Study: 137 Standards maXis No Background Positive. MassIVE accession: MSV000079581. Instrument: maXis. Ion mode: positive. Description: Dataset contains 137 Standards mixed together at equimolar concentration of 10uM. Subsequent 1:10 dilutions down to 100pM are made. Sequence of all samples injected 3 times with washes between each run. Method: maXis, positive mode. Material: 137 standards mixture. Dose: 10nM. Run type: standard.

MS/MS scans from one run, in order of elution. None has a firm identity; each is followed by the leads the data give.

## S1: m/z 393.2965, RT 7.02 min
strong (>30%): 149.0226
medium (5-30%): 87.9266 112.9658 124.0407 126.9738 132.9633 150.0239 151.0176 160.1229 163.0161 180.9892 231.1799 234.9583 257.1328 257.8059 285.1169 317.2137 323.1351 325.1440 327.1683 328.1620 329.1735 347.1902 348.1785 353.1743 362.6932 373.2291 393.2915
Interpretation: No confident formula. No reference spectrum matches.

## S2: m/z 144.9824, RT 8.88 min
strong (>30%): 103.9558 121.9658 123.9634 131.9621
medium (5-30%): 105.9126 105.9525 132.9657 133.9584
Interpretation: Reads as inorganic or metal-containing ion.

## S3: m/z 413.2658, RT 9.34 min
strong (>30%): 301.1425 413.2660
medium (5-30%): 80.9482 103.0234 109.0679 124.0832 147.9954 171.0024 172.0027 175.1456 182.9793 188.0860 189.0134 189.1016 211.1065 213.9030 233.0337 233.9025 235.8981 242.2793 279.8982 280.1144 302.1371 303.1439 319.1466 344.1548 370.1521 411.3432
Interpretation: Tentatively Dioctyl Phthalate, CCCCCCCCOC(=O)c1ccccc1C(=O)OCCCCCCCC or a related isomer (C24H38O4, [M+Na]+).

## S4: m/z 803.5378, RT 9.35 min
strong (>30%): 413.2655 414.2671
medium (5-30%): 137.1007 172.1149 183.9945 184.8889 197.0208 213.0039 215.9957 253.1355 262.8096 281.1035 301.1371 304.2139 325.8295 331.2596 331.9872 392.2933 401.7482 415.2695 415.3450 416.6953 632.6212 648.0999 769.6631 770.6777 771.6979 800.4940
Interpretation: Best ion formula, uncertain: C48H76NaO8+. A better scan would help confirm this. Much of the strong signal is not assigned to this ion.

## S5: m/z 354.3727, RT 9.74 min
strong (>30%): 284.2951 [C18H38NO+ (loss of C5H10)] 354.3733 [precursor]
medium (5-30%): 285.2972
weak (<5%): 75.9829 78.9114 88.0758 [C4H10NO+] 90.9763 95.0832 95.1005 102.0919 [C5H12NO+] 110.0983 111.0766 114.0908 130.1258 140.8976 144.1409 152.1476 158.1537 [C9H20NO+] 170.1593 172.1689 [C10H22NO+] 189.1373 214.2260 230.1399 254.1361 284.1683 312.3256 339.2273 352.3624
Interpretation: Tentatively amylamine-C18:0, CCCCCCCCCCCCCCCCCC(=O)NCCCCC or a related isomer (C23H47NO, [M+H]+). A better scan would help confirm this.
Possible structures for C23H47NO [M+H]+ (probability): amylamine-C18:0, CCCCCCCCCCCCCCCCCC(=O)NCCCCC, p=13%; N-(3-methylbutyl)octadecanamide, CCCCCCCCCCCCCCCCCC(=O)NCCC(C)C, p=10%; N-undecyldodecanamide, CCCCCCCCCCCNC(=O)CCCCCCCCCCC, p=4%; other, p=73%

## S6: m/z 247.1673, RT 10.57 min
strong (>30%): 124.0867 [C6H10N3+]
medium (5-30%): 107.0599 [C6H7N2+] 123.0422 124.0166 125.0904 128.9664 145.9662 148.0632 148.0910 148.1140 152.9975 165.1121 176.9789 189.1071 189.1372 203.1447 206.0793 206.1478 213.1130 214.1154
Interpretation: Best ion formula, uncertain: C12H19N6+. This spectrum alone may not be enough to confirm it.

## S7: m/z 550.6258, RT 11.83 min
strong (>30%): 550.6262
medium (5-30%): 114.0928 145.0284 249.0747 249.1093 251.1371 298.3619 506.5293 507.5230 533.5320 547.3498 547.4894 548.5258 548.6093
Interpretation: Best ion formula, uncertain: C38H80N+. A better scan would help confirm this.

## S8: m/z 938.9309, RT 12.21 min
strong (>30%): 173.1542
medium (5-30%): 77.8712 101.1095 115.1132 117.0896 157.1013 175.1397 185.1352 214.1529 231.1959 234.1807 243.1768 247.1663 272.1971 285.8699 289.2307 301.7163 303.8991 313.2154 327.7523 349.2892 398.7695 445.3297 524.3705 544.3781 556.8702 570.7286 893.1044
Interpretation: Low-mass fragments fit 173.1542 C10H21O2+, 157.1013 C12H13+. No confident formula. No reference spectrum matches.
